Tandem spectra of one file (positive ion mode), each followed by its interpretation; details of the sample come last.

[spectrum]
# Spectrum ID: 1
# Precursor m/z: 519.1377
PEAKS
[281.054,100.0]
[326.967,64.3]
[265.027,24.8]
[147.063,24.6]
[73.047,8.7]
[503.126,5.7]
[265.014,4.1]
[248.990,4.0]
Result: Likely siloxane background ion. Confidence 0.95. Eluted at 2058 s.

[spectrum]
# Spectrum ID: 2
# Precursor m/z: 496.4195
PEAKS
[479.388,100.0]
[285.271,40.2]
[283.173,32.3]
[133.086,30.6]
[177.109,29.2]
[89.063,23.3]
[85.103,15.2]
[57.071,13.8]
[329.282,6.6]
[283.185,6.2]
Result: Tentative composition C26H58NO7+. This spectrum alone may not be enough to confirm it. Eluted at 2059 s.

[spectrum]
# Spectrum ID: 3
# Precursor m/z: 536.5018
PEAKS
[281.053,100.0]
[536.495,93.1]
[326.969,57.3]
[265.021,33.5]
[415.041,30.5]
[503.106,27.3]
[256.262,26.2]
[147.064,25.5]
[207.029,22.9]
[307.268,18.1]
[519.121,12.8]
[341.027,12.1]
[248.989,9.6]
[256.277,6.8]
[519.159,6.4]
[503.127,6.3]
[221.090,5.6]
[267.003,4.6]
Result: Likely siloxane background ion. Confidence 0.95. Eluted at 2041 s.

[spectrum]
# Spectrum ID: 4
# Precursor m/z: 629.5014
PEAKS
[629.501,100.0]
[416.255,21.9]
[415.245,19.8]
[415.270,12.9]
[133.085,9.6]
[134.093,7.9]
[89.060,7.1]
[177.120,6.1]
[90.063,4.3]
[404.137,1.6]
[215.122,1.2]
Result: Tentative composition C32H70NO10+. The selected precursor is its M+1 isotope peak. Eluted at 2037 s.

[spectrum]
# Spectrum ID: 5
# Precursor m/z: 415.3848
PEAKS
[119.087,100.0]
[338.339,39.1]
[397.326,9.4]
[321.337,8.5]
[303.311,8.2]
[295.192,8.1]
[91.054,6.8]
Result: Fragments with one fitting formula: 119.087 C9H11+, 91.054 C7H7+. Eluted at 2069 s.

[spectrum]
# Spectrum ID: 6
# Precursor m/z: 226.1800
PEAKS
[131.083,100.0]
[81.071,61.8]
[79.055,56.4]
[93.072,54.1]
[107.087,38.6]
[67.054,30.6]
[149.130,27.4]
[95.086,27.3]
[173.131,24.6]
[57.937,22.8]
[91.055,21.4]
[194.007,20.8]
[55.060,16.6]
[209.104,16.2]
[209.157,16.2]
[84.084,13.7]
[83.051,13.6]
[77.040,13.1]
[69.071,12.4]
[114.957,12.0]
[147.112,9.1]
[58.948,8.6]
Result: Fragments with one fitting formula: 107.087 C8H11+, 95.086 C7H11+, 81.071 C6H9+, 79.055 C6H7+, 69.071 C5H9+, 67.054 C5H7+. Eluted at 2052 s.

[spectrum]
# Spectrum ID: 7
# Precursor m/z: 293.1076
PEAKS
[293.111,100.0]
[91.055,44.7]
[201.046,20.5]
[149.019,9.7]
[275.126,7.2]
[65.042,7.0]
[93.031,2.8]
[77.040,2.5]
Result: Likely formula C19H17OP ([M+H]+, ion C19H18OP+). Eluted at 2084 s.

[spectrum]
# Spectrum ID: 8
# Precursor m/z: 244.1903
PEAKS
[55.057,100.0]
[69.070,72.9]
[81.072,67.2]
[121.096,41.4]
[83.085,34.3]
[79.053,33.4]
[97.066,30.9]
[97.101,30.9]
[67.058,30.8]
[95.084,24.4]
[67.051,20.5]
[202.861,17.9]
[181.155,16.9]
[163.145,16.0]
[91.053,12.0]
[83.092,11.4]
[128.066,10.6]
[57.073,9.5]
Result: Tentative composition C13H26NO3+. This ion alone may not settle the call. Much of the strong signal is not assigned to this ion. Eluted at 2064 s.

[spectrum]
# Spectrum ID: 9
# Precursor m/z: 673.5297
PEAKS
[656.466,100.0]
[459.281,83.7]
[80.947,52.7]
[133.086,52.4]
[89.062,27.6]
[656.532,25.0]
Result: Tentative composition C34H74NO11+. The selected precursor is its M+1 isotope peak. Eluted at 2050 s.

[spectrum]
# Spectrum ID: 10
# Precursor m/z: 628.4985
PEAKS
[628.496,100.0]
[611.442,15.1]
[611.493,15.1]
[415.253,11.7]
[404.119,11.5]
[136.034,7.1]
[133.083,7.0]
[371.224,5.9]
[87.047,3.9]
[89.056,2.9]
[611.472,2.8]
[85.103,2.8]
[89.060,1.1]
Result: Mass differences fit NH3 to 611.472. Fragments with one fitting formula: 89.060 C4H9O2+. Eluted at 2052 s.

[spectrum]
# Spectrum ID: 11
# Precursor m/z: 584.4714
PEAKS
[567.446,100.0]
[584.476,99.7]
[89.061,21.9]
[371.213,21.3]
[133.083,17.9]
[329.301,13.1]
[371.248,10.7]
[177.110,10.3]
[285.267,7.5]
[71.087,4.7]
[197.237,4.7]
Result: Likely formula C30H62O9 ([M+NH4]+, ion C30H66NO9+). A better scan would help confirm this. Confidence 0.89. Eluted at 2054 s.
Candidates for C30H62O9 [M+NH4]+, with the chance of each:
  CCCCCCCCCCCCCCOCCOCCOCCOCCOCCOCCOCCOCCO (0.41)
  something else (0.59)
Peak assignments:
  m/z 567.446 C30H63O9+ loss of NH3
  m/z 584.476 precursor

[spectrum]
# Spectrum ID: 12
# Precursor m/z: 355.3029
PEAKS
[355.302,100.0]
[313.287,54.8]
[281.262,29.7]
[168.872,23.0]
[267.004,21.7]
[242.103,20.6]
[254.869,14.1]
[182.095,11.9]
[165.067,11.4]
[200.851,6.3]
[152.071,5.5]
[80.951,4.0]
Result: Tentative composition C21H40NO3+. The selected precursor is its M+1 isotope peak. Eluted at 2064 s.

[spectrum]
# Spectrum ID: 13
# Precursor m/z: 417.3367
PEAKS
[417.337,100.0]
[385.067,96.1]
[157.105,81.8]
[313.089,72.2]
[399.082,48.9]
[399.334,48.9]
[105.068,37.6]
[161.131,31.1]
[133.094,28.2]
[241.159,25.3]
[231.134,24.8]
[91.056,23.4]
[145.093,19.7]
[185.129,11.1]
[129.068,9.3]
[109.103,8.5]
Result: Tentative composition C27H45O3+. A better scan would help confirm this. Eluted at 2066 s.

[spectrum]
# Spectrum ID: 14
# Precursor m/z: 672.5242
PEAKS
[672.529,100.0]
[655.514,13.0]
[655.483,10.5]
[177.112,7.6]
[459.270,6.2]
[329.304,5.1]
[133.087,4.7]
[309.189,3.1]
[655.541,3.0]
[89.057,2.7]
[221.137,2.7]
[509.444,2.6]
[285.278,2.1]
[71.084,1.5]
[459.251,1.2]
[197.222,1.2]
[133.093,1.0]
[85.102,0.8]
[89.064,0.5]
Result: Tentative composition C34H74NO11+. A better scan would help confirm this. Eluted at 2049 s.

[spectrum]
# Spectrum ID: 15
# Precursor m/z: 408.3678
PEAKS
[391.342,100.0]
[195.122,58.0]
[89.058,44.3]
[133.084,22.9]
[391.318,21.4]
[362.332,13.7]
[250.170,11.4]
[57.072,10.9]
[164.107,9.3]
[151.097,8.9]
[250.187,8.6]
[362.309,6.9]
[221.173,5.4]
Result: Tentative composition C22H50NO5+. This spectrum alone may not be enough to confirm it. Confidence 0.62. Eluted at 2062 s.
Candidates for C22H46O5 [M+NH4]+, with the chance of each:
  2-[2-[2-(2-tetradecoxyethoxy)ethoxy]ethoxy]ethanol, CCCCCCCCCCCCCCOCCOCCOCCOCCO (0.16)
  something else (0.84)
Peak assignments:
  m/z 151.097 C6H15O4+
  m/z 195.122 C8H19O5+
  m/z 391.342 C22H47O5+ loss of NH3

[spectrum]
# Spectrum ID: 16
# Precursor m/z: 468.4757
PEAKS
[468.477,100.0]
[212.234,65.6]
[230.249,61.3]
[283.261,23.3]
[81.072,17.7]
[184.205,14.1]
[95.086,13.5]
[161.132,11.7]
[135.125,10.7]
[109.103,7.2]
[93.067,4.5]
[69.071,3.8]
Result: Likely formula C30H61NO2 ([M+H]+, ion C30H62NO2+). Eluted at 2054 s.

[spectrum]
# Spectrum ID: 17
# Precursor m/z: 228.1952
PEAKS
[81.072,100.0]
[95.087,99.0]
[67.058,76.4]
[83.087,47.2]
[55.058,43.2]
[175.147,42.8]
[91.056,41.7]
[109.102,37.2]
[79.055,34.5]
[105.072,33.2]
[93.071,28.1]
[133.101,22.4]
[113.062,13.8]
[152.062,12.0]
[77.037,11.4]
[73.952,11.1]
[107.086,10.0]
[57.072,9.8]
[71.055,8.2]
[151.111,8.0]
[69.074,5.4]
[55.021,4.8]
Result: Composition C13H26NO2+; not identified further. A better scan would help confirm this. Much of the strong signal is not assigned to this ion. Eluted at 2064 s.

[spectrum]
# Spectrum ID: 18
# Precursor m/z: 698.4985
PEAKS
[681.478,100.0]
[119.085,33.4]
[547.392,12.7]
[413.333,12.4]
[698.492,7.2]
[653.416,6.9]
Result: Tentative composition C42H68NO7+. Confidence 0.64. Eluted at 2082 s.
Candidates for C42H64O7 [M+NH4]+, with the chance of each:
  CCCCCCCCCCCCCCCCCC(=O)OCC(O)C1OC(c2ccc(C)c(C)c2)OC2COC(c3ccc(C)c(C)c3)OC21 (0.22)
  something else (0.78)
Peak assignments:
  m/z 119.085 C9H11+
  m/z 681.478 C42H65O7+ loss of NH3
  m/z 698.492 precursor

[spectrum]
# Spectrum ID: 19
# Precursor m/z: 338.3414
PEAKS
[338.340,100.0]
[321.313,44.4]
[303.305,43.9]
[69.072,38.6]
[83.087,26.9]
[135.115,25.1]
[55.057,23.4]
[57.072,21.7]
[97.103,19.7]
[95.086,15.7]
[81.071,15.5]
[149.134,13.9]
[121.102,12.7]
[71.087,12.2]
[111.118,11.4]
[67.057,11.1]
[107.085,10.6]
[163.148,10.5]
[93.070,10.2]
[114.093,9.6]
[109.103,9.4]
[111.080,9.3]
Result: Composition C22H44NO+; not identified further. A better scan would help confirm this. Eluted at 2072 s.

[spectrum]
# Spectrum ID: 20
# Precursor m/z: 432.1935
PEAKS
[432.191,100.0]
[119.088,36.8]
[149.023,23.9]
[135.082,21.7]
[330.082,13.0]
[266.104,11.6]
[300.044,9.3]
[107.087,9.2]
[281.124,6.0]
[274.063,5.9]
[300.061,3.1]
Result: Formula candidates: C22H30N3O4S+, score 0.24. Eluted at 2038 s.

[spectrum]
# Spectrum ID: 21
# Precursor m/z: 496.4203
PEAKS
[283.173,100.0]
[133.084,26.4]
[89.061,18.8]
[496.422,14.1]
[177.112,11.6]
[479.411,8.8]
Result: Tentative composition C26H58NO7+. This spectrum alone may not be enough to confirm it. Eluted at 2037 s.

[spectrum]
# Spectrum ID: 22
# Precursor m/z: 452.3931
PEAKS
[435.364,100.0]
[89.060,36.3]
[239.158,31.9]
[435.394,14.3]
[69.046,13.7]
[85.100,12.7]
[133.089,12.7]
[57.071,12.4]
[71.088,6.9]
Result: Tentative composition C24H54NO6+. This spectrum alone may not be enough to confirm it. Eluted at 2061 s.

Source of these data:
Source given for the study: vinegar
Mass spectrometer: Agilent 5977B,  TripleTOF5600
Material: commercial vinegar
Dataset: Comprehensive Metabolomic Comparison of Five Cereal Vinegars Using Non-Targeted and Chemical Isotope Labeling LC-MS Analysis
